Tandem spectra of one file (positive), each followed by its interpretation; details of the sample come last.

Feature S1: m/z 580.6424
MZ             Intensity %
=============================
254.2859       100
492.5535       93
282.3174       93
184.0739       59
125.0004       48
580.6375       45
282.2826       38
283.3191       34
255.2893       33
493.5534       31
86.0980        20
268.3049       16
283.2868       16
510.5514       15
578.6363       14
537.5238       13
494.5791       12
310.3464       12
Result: Tentative formulas, best first: C39H82NO+ (44% of fragment height). By mass alone: 86.0980 C5H12N+. Elutes at 6.3 min.

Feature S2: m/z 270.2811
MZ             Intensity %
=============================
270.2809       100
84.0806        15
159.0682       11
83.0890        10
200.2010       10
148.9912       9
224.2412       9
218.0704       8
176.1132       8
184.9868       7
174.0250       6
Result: Tentative composition C17H36NO+. A better scan would help confirm this. Elutes at 4.5 min.

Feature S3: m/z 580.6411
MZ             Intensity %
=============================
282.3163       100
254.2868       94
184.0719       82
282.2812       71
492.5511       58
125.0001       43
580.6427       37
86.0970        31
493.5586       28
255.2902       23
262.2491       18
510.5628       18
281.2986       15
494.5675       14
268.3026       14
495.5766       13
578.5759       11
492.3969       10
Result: By mass alone: 86.0970 C5H12N+. Elutes at 6.3 min.

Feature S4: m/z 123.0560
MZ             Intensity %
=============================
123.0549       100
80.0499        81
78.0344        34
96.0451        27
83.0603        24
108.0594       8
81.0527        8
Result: [M+H]+ of C6H6N2O, probably Nicotinamide, NC(=O)c1cccnc1. Likely class: Pyridines and derivatives. Estimated probability 0.88. Elutes at 4.9 min.
Peak assignments: 78.0344 C5H4N+ (CH3NO lost); 80.0499 C5H6N+ (HNCO lost); 96.0451 C5H6NO+ (HCN lost); 123.0549 precursor
Chance of each structure for C6H6N2O [M+H]+: Nicotinamide, NC(=O)c1cccnc1, p=88%; something else, p=12%

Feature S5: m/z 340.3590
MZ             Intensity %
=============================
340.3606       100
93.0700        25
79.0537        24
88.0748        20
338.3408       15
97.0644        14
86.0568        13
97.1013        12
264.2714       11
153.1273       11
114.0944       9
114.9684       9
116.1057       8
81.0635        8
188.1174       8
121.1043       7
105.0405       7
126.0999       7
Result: The ion is C22H46NO+. A better scan would help confirm this. Elutes at 5.2 min.

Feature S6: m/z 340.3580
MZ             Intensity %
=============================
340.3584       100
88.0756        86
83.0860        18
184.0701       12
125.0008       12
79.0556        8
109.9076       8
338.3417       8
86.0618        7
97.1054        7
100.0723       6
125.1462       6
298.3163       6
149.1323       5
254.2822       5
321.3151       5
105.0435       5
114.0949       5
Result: Ion C22H46NO+, likely [M+H]+ of C22H45NO; structure open. A better scan would help confirm this. Estimated probability 0.77. Elutes at 5.1 min.
Peak assignments: 79.0556 C6H7+; 83.0860 C6H11+; 86.0618 C4H8NO+; 88.0756 C4H10NO+; 149.1323 C11H17+; 254.2822 C17H36N+ (C5H10O lost); 340.3584 precursor
Chance of each structure for C22H45NO [M+H]+: Docosanamide, CCCCCCCCCCCCCCCCCCCCCC(N)=O, p=32%; something else, p=68%

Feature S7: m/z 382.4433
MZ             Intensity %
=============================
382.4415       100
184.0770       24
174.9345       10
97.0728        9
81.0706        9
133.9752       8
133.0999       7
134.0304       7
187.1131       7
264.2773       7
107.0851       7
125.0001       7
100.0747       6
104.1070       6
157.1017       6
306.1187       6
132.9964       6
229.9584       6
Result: By mass alone: 104.1070 C5H14NO+, 81.0706 C6H9+. Commonly read as 104.1070 (choline), though other structures fit. Elutes at 4.5 min.

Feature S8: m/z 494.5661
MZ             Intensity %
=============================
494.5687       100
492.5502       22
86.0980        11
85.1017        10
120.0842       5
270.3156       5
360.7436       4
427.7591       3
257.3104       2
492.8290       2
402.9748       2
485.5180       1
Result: Tentative composition C34H72N+. Elutes at 6.1 min.

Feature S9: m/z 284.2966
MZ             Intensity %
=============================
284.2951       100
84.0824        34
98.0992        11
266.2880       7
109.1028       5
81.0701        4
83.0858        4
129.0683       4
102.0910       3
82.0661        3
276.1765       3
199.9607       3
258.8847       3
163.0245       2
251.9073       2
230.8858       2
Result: Ion C18H38NO+, likely [M+H]+ of C18H37NO; structure open. Estimated probability 0.72. Elutes at 4.7 min.
Peak assignments: 81.0701 C6H9+; 82.0661 C5H8N+; 83.0858 C6H11+; 84.0824 C5H10N+; 102.0910 C5H12NO+; 109.1028 C8H13+; 266.2880 C18H36N+ (H2O lost); 284.2951 precursor

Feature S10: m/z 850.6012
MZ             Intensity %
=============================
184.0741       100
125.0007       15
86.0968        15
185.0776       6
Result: Ion C48H85NO9P+, likely [M+H]+ of C48H84NO9P; structure open. Likely class: Glycerophospholipids. Estimated probability 0.89. Elutes at 5.4 min.
Peak assignments: 86.0968 C5H12N+

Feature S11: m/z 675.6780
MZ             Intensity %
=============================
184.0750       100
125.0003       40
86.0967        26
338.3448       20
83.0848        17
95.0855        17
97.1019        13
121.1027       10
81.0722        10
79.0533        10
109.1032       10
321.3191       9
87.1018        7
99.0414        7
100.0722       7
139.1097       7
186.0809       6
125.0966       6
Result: By mass alone: 121.1027 C9H13+, 109.1032 C8H13+, 97.1019 C7H13+, 86.0967 C5H12N+, 83.0848 C6H11+. Elutes at 4.8 min.

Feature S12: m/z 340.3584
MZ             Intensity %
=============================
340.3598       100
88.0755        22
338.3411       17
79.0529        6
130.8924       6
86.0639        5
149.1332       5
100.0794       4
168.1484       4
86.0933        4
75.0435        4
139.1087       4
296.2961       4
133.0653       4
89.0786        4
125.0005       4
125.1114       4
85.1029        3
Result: Tentative composition C22H46NO+. Elutes at 5.1 min.

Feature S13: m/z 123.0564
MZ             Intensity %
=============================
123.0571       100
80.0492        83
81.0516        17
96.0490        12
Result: [M+H]+ of C6H6N2O, probably Nicotinamide, NC(=O)c1cccnc1. Likely class: Pyridines and derivatives. A better scan would help confirm this. Estimated probability 0.80. Elutes at 6.4 min.
Peak assignments: 80.0492 C5H6N+ (HNCO lost); 123.0571 precursor
Chance of each structure for C6H6N2O [M+H]+: Nicotinamide, NC(=O)c1cccnc1, p=80%; Isonicotinamide, NC(=O)c1ccncc1, p=5%; something else, p=15%

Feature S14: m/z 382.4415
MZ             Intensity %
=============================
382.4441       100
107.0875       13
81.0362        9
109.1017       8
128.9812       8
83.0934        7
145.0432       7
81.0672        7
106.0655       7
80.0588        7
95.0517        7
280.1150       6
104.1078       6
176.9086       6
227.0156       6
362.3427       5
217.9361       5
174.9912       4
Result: By mass alone: 107.0875 C8H11+, 104.1078 C5H14NO+. Commonly read as 104.1078 (choline), though other structures fit. Elutes at 4.4 min.

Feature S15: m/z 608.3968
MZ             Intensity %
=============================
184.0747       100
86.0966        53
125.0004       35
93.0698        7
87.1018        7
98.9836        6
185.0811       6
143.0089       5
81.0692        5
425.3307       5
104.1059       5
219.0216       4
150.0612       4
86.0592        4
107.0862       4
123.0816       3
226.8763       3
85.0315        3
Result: Tentatively the lipid PC 22:1;O (C30H58NO9P, [M+H]+). Estimated probability 0.61. Elutes at 4.4 min.
Peak assignments: 81.0692 C6H9+; 86.0966 C5H12N+; 93.0698 C7H9+; 98.9836 H4O4P+; 104.1059 C5H14NO+; 143.0089 C2H8O5P+; 185.0811 C9H13O4+

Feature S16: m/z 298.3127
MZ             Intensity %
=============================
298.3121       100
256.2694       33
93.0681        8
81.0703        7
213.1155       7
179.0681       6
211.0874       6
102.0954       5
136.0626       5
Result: The ion is C19H40NO+. A better scan would help confirm this. Elutes at 4.4 min.

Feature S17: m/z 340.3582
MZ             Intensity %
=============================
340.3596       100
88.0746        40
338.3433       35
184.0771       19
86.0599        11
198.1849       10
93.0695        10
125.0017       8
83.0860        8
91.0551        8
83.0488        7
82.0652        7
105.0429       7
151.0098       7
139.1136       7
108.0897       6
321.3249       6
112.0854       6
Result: Tentative formulas, best first: C22H46NO+ (67% of fragment height). If right, neutral C22H45NO, [M+H]+. If C22H46NO+: peaks explained: 198.1849 C12H24NO+, 139.1136 C9H15O+, 93.0695 C7H9+, 88.0746 C4H10NO+, 86.0599 C4H8NO+, 83.0860 C6H11+, 83.0488 C5H7O+, 82.0652 C5H8N+. Elutes at 5.1 min.

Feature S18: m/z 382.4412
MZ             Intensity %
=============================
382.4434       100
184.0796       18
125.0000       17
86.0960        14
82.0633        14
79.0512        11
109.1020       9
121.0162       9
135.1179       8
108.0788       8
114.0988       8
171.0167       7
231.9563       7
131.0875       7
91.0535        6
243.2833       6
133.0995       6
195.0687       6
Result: By mass alone: 135.1179 C10H15+, 109.1020 C8H13+, 86.0960 C5H12N+. Commonly read as 86.0960 (leucine or isoleucine immonium), though other structures fit. Elutes at 4.5 min.

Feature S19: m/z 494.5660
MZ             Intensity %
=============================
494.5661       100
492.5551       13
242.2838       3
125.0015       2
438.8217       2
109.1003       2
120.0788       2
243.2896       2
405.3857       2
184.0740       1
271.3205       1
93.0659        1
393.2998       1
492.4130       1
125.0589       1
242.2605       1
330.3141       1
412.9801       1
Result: Tentative composition C34H72N+. Elutes at 6.1 min.

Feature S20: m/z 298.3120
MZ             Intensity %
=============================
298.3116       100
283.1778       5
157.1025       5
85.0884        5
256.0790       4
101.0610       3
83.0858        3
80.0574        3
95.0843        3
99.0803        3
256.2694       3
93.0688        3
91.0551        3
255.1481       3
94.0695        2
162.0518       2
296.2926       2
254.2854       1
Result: The ion is C19H40NO+. A better scan would help confirm this. Elutes at 4.6 min.

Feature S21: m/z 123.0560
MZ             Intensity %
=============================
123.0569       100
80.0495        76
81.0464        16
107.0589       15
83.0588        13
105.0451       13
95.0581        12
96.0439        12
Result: [M+H]+ of C6H6N2O, probably Nicotinamide, NC(=O)c1cccnc1. Likely class: Pyridines and derivatives. A better scan would help confirm this. Estimated probability 0.76. Elutes at 6.5 min.
Peak assignments: 80.0495 C5H6N+ (HNCO lost); 81.0464 C4H5N2+ (C2H2O lost); 96.0439 C5H6NO+ (HCN lost); 105.0451 C6H5N2+ (H2O lost); 123.0569 precursor
Chance of each structure for C6H6N2O [M+H]+: Nicotinamide, NC(=O)c1cccnc1, p=76%; something else, p=24%

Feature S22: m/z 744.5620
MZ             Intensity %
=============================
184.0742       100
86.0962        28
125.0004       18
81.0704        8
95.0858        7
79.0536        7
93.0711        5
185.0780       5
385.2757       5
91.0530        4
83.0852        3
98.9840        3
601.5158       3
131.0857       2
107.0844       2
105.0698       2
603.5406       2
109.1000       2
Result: By mass alone: 93.0711 C7H9+, 86.0962 C5H12N+. Elutes at 6.0 min.

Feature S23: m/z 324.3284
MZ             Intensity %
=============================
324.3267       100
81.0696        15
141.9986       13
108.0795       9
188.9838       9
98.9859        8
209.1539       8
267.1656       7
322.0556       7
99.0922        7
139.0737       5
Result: Tentative composition C21H42NO+. A better scan would help confirm this. Elutes at 4.6 min.

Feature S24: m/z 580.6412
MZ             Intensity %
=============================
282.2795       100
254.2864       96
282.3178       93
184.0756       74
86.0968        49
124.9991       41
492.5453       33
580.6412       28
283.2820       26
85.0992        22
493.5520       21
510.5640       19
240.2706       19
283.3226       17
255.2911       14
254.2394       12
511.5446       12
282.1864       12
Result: Tentative formulas, best first: C39H82NO+ (60% of fragment height). By mass alone: 86.0968 C5H12N+. Elutes at 6.3 min.

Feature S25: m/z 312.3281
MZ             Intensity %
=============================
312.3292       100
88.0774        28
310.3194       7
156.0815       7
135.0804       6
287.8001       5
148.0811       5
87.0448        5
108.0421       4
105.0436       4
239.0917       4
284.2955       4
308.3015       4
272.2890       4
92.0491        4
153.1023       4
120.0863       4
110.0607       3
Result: The ion is C20H42NO+. A better scan would help confirm this. Elutes at 4.5 min.

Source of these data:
Source: Mus musculus
Instrument: maXis
Study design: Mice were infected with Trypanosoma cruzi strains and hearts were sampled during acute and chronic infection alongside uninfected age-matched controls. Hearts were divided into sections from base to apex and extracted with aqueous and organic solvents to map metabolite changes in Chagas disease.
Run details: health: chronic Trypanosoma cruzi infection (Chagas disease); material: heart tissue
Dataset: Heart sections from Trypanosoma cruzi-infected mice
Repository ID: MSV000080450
